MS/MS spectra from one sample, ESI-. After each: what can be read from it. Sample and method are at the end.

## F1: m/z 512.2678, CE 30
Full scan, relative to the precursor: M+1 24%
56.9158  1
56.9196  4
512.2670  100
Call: Tentative composition C26H42NO7S-. This ion alone may not settle the call. RT = 256 s

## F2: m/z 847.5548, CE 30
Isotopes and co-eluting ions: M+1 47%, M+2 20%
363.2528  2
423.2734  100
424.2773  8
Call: Tentative composition C48H79O12-. RT = 248 s.
Peaks:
423.2734 = C24H39O6-

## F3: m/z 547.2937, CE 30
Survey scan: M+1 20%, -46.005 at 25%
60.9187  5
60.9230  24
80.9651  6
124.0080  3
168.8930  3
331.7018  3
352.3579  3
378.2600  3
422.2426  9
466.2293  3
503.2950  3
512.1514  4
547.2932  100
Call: Tentative composition C27H49O7P2-. A better scan would help confirm this. RT = 246 s

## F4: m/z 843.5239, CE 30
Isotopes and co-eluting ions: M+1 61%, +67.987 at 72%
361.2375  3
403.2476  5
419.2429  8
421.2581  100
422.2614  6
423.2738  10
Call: Tentative composition C48H75O12-. RT = 252 s.
Peaks:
403.2476 = C24H35O5-
419.2429 = C24H35O6-
421.2581 = C24H37O6-
423.2738 = C24H39O6-

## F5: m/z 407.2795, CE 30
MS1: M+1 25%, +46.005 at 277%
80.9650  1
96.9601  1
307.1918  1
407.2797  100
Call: Ion formula C24H39O5-; adduct and structure open. RT = 247 s

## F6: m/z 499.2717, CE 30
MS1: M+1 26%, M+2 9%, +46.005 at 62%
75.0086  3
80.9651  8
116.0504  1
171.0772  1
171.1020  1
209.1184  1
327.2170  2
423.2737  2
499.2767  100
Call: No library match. Ranked ion formulas (unconfirmed): C26H43O7S- (82% of fragment height). RT = 250 s

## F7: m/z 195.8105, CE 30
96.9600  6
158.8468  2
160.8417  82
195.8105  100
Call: Likely inorganic or metal-containing ion. A better scan would help confirm this. RT = 247 s

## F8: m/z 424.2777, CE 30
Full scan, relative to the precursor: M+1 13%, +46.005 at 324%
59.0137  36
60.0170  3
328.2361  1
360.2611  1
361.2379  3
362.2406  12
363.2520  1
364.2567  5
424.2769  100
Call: Ion formula C24H39O6-; adduct and structure open. What was isolated is the M+1 isotope of that ion. RT = 246 s

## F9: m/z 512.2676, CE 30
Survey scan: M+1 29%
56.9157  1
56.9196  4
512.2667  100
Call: Tentative composition C26H42NO7S-. This ion alone may not settle the call. RT = 252 s

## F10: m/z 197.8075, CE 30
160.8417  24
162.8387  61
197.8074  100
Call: Likely inorganic or metal-containing ion. A better scan would help confirm this. RT = 247 s

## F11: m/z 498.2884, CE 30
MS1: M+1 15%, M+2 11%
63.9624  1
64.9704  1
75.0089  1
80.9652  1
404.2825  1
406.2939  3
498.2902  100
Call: C26H44NO6S-; most likely C26H45NO6S as [M-H]-. No structure assigned. RT = 246 s

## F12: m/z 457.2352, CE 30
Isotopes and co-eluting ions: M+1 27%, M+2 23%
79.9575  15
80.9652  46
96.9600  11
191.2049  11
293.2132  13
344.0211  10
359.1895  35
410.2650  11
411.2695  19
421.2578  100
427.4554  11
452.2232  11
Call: Ion formula C24H38ClO6-; adduct and structure open. This ion alone may not settle the call. RT = 247 s

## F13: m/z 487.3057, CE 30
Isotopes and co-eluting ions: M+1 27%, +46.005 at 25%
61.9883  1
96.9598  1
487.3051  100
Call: Tentative composition C29H43O6-. This ion alone may not settle the call. RT = 256 s

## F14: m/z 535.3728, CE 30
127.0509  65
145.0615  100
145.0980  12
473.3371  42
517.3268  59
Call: [M-H]- of C30H52N2O6; probably Lys-CA, CC(CCC(=O)NC(CCCCN)C(=O)O)C1CCC2C3C(O)CC4CC(O)CCC4(C)C3CC(O)C12C or a near isomer. Class: Steroids and steroid derivatives. A better scan would help confirm this. The spectrum may be mixed. RT = 246 s.
Peaks:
127.0509 = C5H7N2O2-
145.0615 = C5H9N2O3-
145.0980 = C6H13N2O2-
473.3371 = C28H45N2O4- (loss of C2H6O2)

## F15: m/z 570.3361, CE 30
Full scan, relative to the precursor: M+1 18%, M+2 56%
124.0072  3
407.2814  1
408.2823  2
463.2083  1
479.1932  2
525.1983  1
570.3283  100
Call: Tentative composition C30H49O10-. What was isolated is the M+1 isotope of that ion. RT = 251 s

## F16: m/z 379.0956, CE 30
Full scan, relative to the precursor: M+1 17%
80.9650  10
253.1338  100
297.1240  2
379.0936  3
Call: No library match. Ranked ion formulas (unconfirmed): C17H19N2O6S- (94% of fragment height). RT = 247 s

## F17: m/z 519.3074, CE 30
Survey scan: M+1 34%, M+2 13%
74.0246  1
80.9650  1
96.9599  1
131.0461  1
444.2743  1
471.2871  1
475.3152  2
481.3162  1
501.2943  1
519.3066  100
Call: Ion formula C28H43N2O7-; adduct and structure open. A better scan would help confirm this. RT = 253 s

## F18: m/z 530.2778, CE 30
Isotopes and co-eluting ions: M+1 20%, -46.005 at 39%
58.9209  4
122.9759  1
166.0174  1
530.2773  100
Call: Tentative composition C26H44NO8S-. A better scan would help confirm this. RT = 247 s

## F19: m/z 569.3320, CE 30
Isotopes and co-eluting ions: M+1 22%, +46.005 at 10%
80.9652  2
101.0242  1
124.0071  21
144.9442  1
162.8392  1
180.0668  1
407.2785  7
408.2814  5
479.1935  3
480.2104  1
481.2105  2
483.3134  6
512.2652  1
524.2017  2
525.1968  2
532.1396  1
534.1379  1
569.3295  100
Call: Tentative composition C30H49O10-. A better scan would help confirm this. RT = 254 s

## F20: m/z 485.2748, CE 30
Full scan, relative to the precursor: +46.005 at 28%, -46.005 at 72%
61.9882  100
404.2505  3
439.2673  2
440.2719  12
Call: Ion formula C25H41O9-; adduct and structure open. A better scan would help confirm this. Some main peaks are unassigned, so the spectrum may be mixed. RT = 249 s

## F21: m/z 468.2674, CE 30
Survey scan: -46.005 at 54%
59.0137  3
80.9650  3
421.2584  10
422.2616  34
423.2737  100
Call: Ion formula C25H39O8-; adduct and structure open. Class: Steroids and steroid derivatives. What was isolated is the M+1 isotope of that ion. RT = 256 s

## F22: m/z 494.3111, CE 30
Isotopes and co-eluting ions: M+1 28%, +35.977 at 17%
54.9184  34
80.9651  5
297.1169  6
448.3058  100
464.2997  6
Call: Ion formula C27H44NO7-; adduct and structure open. A better scan would help confirm this. RT = 256 s.
Peaks:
448.3058 = C26H42NO5- (loss of CH2O2)
464.2997 = C26H42NO6- (loss of CH2O)

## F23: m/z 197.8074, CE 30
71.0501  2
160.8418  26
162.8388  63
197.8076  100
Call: Likely inorganic or metal-containing ion. A better scan would help confirm this. RT = 256 s

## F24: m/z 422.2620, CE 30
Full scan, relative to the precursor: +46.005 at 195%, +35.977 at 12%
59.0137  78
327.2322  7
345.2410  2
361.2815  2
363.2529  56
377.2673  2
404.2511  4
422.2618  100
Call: Tentative composition C24H37O6-. What was isolated is the M+1 isotope of that ion. RT = 255 s

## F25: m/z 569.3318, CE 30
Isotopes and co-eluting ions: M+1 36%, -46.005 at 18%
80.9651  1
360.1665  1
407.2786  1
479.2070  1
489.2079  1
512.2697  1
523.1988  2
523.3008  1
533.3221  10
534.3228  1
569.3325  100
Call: Tentative composition C30H49O10-. A better scan would help confirm this. RT = 248 s

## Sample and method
Species: Mus musculus
Mass spectrometer: Thermo Orbitrap Exploris 120
Study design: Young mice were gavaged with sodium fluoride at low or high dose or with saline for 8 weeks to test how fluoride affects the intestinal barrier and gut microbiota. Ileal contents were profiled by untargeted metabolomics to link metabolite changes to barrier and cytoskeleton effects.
Time: 8 weeks
Material: ileal contents
Dose: 12 mg/kg
Extract: 80% methanol-water
Treatment: sodium fluoride (gavage)
Strain: C57BL/6J
Data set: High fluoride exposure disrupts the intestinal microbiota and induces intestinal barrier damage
